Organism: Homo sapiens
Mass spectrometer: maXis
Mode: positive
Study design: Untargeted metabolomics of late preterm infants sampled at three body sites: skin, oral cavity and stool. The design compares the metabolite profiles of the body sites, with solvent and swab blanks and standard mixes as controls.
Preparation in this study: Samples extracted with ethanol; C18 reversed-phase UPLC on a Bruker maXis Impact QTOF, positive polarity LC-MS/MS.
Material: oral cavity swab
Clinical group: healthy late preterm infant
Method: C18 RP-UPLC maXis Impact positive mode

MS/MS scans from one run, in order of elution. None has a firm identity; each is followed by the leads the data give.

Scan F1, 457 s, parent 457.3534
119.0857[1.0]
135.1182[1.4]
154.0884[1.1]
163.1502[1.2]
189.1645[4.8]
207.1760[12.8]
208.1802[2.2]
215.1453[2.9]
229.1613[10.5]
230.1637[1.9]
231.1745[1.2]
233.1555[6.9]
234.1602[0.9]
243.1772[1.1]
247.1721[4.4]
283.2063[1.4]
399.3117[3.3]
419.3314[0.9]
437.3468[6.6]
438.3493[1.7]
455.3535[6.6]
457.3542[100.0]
Neutral losses: HF to 437.3468. Fragments with one fitting formula: 163.1502 C12H19+, 154.0884 C8H12NO2+, 135.1182 C10H15+.

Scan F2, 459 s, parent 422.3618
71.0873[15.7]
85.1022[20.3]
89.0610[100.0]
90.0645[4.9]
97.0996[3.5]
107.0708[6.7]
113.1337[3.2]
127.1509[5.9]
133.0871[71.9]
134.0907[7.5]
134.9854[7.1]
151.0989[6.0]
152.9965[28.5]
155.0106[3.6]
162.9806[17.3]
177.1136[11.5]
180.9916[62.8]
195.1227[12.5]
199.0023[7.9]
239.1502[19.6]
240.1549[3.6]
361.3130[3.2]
Fragments with one fitting formula: 89.0610 C4H9O2+, 85.1022 C6H13+, 71.0873 C5H11+. Often a marker: 89.0610 (polyethylene glycol unit); isomers are possible.

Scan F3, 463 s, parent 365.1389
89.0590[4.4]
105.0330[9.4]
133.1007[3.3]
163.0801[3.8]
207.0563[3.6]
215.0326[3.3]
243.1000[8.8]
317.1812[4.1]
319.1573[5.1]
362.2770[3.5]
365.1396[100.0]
C20H22NaO5+; most likely C20H22O5 as [M+Na]+. No structure assigned. Class: Benzene and substituted derivatives. This scan alone may not settle the call. Estimated probability 0.83.
Structure candidates for C20H22O5 [M+Na]+, most likely first: Di(propylene glycol) dibenzoate, CC(COCC(C)OC(=O)c1ccccc1)OC(=O)c1ccccc1 (0.23); 2-(2-benzoyloxypropoxy)propyl benzoate, CC(COC(=O)c1ccccc1)OCC(C)OC(=O)c1ccccc1 (0.16); 3-(3-benzoyloxypropoxy)propyl benzoate, O=C(OCCCOCCCOC(=O)c1ccccc1)c1ccccc1 (0.12); 2-(1-benzoyloxypropan-2-yloxy)propyl benzoate, CC(COC(=O)c1ccccc1)OC(C)COC(=O)c1ccccc1 (0.05); something else (0.44)

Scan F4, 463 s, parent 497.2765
89.0604[2.1] C4H9O2+
103.0410[1.3] C4H7O3+
133.0875[4.0] C6H13O3+
195.1242[1.1] C8H19O5+
239.1463[0.9] C17H19O+
283.1772[2.0] C12H27O7+
293.1391[2.0] C14H22NaO5+
295.1536[1.0]
303.1875[1.1]
367.1406[2.8] C16H24NaO8+ (C8H18O lost)
367.2125[1.6]
385.1466[0.7] C16H26NaO9+ (C8H16 lost)
395.2089[4.0]
396.2116[0.9]
423.2007[2.4] C20H32NaO8+ (C4H10O lost)
424.2105[0.9]
441.2135[13.0] C20H34NaO9+ (C4H8 lost)
442.2183[3.8]
443.3358[0.8]
479.3954[0.8]
495.3477[1.3]
497.2771[100.0] precursor
Ion formula probably C24H42NaO9+. This scan alone may not settle the call. Estimated probability 0.71.

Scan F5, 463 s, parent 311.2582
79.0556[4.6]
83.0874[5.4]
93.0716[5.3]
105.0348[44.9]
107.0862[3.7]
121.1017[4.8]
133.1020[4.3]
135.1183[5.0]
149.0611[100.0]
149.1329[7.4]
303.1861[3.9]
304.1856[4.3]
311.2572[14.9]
Ranked ion formulas (unconfirmed): C19H35O3+, score 0.86. If C19H35O3+: fragments: 149.1329 C11H17+, 135.1183 C10H15+, 133.1020 C10H13+, 121.1017 C9H13+, 105.0348 C7H5O+, 93.0716 C7H9+, 83.0874 C6H11+, 79.0556 C6H7+.

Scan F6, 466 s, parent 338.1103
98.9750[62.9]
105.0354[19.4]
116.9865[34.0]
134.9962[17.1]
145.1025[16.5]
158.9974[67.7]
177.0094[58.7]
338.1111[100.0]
Ranked ion formulas (unconfirmed): C11H21N3O7P+, score 0.10.

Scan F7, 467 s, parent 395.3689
81.0714[20.3] C6H9+
95.0867[30.0] C7H11+
105.0709[27.0] C8H9+
107.0868[19.8] C8H11+
109.1026[20.8] C8H13+
117.0711[20.6] C9H9+
119.0858[19.2] C9H11+
121.1017[14.9] C9H13+
131.0864[23.7] C10H11+
133.1026[53.7] C10H13+
143.0860[14.4] C11H11+
145.1024[82.4] C11H13+
147.1175[48.0] C11H15+
149.1340[13.2] C11H17+
157.1016[22.3] C12H13+
159.1185[100.0] C12H15+
161.1340[20.5] C12H17+
173.1339[33.2] C13H17+
185.1327[13.6] C14H17+
199.1505[17.2] C15H19+ (C14H28 lost)
213.1662[20.5] C16H21+ (C13H26 lost)
395.3706[80.3] precursor
C29H47+; most likely C29H50O2 as [M+H-2H2O]+. No structure assigned. Class: Steroids and steroid derivatives. Estimated probability 0.90.

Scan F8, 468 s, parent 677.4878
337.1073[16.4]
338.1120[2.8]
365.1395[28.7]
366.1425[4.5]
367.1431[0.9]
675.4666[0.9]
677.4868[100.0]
Ion formula probably C34H70NaO11+. This ion alone may not settle the call.

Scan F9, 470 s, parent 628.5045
85.1033[12.3] C6H13+
89.0607[48.0] C4H9O2+
97.1028[9.8] C7H13+
113.1327[6.7] C8H17+
117.0947[7.3]
127.1492[10.6] C9H19+
133.0875[100.0] C6H13O3+
134.0933[7.0]
177.1124[56.8] C8H17O4+
197.2313[13.8]
221.1408[8.0] C10H21O5+
261.1103[15.0]
277.2188[6.6] C18H29O2+
325.1973[10.4]
329.3097[12.6]
337.1060[21.2]
338.1078[6.6]
409.1324[27.5]
415.2543[15.2] C18H39O10+
611.4802[40.1] C32H67O10+ (NH3 lost)
612.4871[7.8]
628.5034[17.4] precursor
Ion formula probably C32H70NO10+. This scan alone may not settle the call. Estimated probability 0.61.
Structure candidates for C32H66O10 [M+NH4]+, most likely first: CCCCCCCCCCCCCCOCCOCCOCCOCCOCCOCCOCCOCCOCCO (0.26); CCCCCCCCOCCOCCOCCOCCOCCOCCOCCOCCOCCOCCCCCC (0.03); CCCCCCCOCCOCCOCCOCCOCCOCCOCCOCCOCCOCCCCCCC (0.03); something else (0.68)

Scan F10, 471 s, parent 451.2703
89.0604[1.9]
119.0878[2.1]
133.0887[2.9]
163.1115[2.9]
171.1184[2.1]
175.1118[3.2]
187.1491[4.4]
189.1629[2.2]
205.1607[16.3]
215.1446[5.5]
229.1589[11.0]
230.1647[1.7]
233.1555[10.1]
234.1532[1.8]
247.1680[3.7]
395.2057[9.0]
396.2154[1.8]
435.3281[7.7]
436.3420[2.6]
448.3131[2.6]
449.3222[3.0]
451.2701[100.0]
Ranked ion formulas (unconfirmed): C25H39O7+, score 0.37. Neutral losses: C4H8 to 395.2057. Fragments with one fitting formula: 89.0604 C4H9O2+.

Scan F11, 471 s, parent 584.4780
85.1031[18.1] C6H13+
89.0607[65.1] C4H9O2+
97.1011[6.3] C7H13+
111.1169[5.9] C8H15+
133.0866[100.0] C6H13O3+
134.0920[8.6]
177.1133[55.3] C8H17O4+
197.2312[11.1]
221.1405[13.5] C10H21O5+
267.1584[8.6] C15H23O4+
270.3170[13.7] C18H40N+
285.2817[9.6] C18H37O2+
327.2015[6.0] C14H31O8+
329.3090[7.6]
371.2292[36.3] C16H35O9+
483.3755[8.4]
484.3743[8.4]
567.4521[33.3] C30H63O9+ (NH3 lost)
568.4579[8.2]
581.3798[6.5]
582.3781[7.1]
584.4781[10.9] precursor
C30H66NO9+; most likely C30H62O9 as [M+NH4]+. No structure assigned. This scan alone may not settle the call. Estimated probability 0.72.
Structure candidates for C30H62O9 [M+NH4]+, most likely first: CCCCCCCCCCCCCCOCCOCCOCCOCCOCCOCCOCCOCCO (0.42); something else (0.58)

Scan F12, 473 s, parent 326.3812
184.2074[1.9] C12H26N+ (C10H22 lost)
186.2230[20.5] C12H28N+ (C10H20 lost)
187.2268[3.3]
326.3811[100.0] precursor
[M]+ of C22H48N; a weak lead is Didecyl-dimethylammonium, CCCCCCCCCC[N+](C)(C)CCCCCCCCCC or something close to it. Class: Organonitrogen compounds. This scan alone may not settle the call. Estimated probability 0.66.
Structure candidates for C22H48N [M]+, most likely first: Didecyl-dimethylammonium, CCCCCCCCCC[N+](C)(C)CCCCCCCCCC (0.66); something else (0.34)

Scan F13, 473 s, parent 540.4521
71.0863[9.0] C5H11+
85.1021[18.6] C6H13+
89.0613[44.8]
117.0908[17.4] C6H13O2+
127.1495[14.9] C9H19+
133.0872[100.0]
141.1652[5.2] C10H21+
175.1336[8.7] C9H19O3+
177.1132[48.2]
178.1197[6.3]
185.1324[5.6] C14H17+
195.1244[7.6] C8H19O5+
197.2243[8.8]
239.1512[8.1] C10H23O6+
283.1773[9.4] C12H27O7+
285.2808[6.2] C18H37O2+
311.2963[5.9]
327.2041[32.2] C14H31O8+
328.2089[9.8]
523.4235[16.3] C28H59O8+ (NH3 lost)
537.2736[5.8]
537.3802[6.9]
Ion formula probably C28H62NO8+. This scan alone may not settle the call. Estimated probability 0.68.
Structure candidates for C28H58O8 [M+NH4]+, most likely first: CCCCCCCCCCCCCCOCCOCCOCCOCCOCCOCCOCCO (0.35); something else (0.65)

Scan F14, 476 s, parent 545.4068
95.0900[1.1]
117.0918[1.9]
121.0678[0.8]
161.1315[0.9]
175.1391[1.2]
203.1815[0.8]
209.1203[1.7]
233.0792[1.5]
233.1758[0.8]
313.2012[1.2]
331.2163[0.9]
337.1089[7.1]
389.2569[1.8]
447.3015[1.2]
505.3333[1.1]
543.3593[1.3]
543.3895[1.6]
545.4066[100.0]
Ion formula probably C28H58NaO8+. This ion alone may not settle the call.

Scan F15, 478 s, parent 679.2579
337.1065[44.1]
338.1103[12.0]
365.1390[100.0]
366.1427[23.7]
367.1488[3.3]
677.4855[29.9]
Ranked ion formulas (unconfirmed): C33H43O15+, score 0.24.

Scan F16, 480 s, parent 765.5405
337.1070[2.1]
449.3062[56.2]
450.3092[16.3]
451.3174[3.2] C23H48O6P+
763.4933[1.8]
765.5411[100.0] precursor
Ion formula probably C42H79NaO8P+. This ion alone may not settle the call. Estimated probability 0.83.

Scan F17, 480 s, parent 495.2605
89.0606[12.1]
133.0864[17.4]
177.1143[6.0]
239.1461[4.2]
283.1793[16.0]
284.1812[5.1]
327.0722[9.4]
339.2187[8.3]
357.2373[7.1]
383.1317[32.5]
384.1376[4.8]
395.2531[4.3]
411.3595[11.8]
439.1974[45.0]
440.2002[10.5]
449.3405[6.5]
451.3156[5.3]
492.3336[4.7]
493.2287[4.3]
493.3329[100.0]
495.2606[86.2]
Neutral losses: C4H8 to 439.1974. Fragments with one fitting formula: 89.0606 C4H9O2+.

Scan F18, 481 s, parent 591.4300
411.3649[100.0] C29H47O+ (C6H12O6 lost)
412.3687[32.1]
413.3701[4.8]
429.3750[3.7]
589.4329[16.0]
C35H59O7+; most likely C35H58O7 as [M+H]+. No structure assigned. This scan alone may not settle the call. Estimated probability 0.85.
Structure candidates for C35H58O7 [M+H]+, most likely first: CCC(CCC(C)C1CCC2C3C(=O)C=C4CC(OC5OC(CO)C(O)C(O)C5O)CCC4(C)C3CCC12C)C(C)C (0.38); something else (0.62)

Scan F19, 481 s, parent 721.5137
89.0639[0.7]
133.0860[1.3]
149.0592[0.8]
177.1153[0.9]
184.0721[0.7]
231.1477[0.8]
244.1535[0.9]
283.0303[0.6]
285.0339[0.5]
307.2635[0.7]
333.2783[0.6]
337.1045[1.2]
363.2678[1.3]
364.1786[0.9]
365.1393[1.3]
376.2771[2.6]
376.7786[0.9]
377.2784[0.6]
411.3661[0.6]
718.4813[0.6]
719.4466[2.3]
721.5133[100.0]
Ion formula probably C36H74NaO12+. This ion alone may not settle the call.

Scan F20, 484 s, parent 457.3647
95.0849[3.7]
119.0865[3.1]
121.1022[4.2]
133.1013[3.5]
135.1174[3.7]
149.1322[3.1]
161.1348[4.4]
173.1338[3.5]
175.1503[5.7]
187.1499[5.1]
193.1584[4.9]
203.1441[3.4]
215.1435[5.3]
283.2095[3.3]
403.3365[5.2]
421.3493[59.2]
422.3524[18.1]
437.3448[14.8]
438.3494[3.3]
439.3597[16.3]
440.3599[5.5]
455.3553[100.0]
Ion formula probably C30H47O3+. What was isolated is the M+2 isotope of that ion. Estimated probability 0.61.

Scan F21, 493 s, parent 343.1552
105.0345[97.6] C7H5O+
106.0380[6.5]
163.0761[100.0] C10H11O2+ (C10H12O3 lost)
164.0804[10.9]
Tentatively Di(propylene glycol) dibenzoate, CC(COCC(C)OC(=O)c1ccccc1)OC(=O)c1ccccc1 (C20H22O5, [M+H]+). Class: Benzene and substituted derivatives. Estimated probability 0.61.
Structure candidates for C20H22O5 [M+H]+, most likely first: Di(propylene glycol) dibenzoate, CC(COCC(C)OC(=O)c1ccccc1)OC(=O)c1ccccc1 (0.61); 2-(2-benzoyloxypropoxy)propyl benzoate, CC(COC(=O)c1ccccc1)OCC(C)OC(=O)c1ccccc1 (0.11); 3-(3-benzoyloxypropoxy)propyl benzoate, O=C(OCCCOCCCOC(=O)c1ccccc1)c1ccccc1 (0.10); 2-(1-benzoyloxypropan-2-yloxy)propyl benzoate, CC(COC(=O)c1ccccc1)OC(C)COC(=O)c1ccccc1 (0.09); something else (0.09)

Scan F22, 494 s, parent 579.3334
152.9953[7.4] C3H6O5P+
162.9799[8.3] C4H4O5P+
180.9903[46.7] C4H6O6P+
191.0103[3.5]
199.0010[9.8] C4H8O7P+
216.9901[8.3] C7H6O6P+
219.0054[8.5] C7H8O6P+
235.0016[34.7]
236.0033[3.4]
237.0536[9.5]
244.9855[21.5] C8H6O7P+
262.9965[100.0]
263.9996[9.4]
281.0078[3.8]
291.0637[4.6]
293.1163[3.3]
319.0598[12.8]
375.1234[5.4]
393.1330[4.8] C16H26O9P+ (C12H26O lost)
449.1961[7.1] C20H34O9P+ (C8H18O lost)
C28H52O10P+; most likely C28H51O10P as [M+H]+. No structure assigned. This scan alone may not settle the call. Estimated probability 0.77.
Structure candidates for C28H51O10P [M+H]+, most likely first: CCCCOC(=O)CC(C(=O)OCCCC)P(=O)(OCCCC)C(CC(=O)OCCCC)C(=O)OCCCC (in silico) (0.13); something else (0.87)
